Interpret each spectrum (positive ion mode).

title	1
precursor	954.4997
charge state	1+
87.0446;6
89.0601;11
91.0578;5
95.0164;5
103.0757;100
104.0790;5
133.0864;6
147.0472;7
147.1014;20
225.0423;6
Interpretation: Fragments with one fitting formula: 89.0601 C4H9O2+, 87.0446 C4H7O2+. Formula: undetermined. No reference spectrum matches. Observed at 10.6 min.

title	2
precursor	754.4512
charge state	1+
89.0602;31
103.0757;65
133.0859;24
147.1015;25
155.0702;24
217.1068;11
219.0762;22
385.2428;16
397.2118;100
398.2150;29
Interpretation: Fragments with one fitting formula: 89.0602 C4H9O2+. Commonly read as 89.0602 (polyethylene glycol unit), though other structures fit. Tentative formulas, best first: C43H64NO10+ (92% of fragment height). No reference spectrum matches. Observed at 5.9 min.

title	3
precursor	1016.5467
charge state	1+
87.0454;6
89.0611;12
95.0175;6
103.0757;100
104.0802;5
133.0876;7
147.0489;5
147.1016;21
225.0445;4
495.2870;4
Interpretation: Fragments with one fitting formula: 89.0611 C4H9O2+, 87.0454 C4H7O2+. Formula: undetermined. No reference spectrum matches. Observed at 10.7 min.

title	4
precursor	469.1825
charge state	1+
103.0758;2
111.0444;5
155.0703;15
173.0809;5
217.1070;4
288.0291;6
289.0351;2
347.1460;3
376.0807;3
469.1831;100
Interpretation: Formula: undetermined. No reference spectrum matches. Observed at 5.5 min.

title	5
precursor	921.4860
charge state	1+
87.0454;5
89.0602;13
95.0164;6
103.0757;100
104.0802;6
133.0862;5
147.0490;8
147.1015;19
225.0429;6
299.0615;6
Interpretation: Fragments with one fitting formula: 89.0602 C4H9O2+, 87.0454 C4H7O2+. Formula: undetermined. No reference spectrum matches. Observed at 10.5 min.

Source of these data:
Organism or sample type: Homo sapiens
MS platform: Q Exactive
Preparation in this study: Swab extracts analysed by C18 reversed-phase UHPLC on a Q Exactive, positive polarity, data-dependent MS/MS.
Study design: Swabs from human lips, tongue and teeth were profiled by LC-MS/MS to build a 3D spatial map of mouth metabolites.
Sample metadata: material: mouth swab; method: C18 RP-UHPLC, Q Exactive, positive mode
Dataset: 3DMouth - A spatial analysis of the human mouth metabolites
Keywords: Human, Swab, Mouth, Teeth
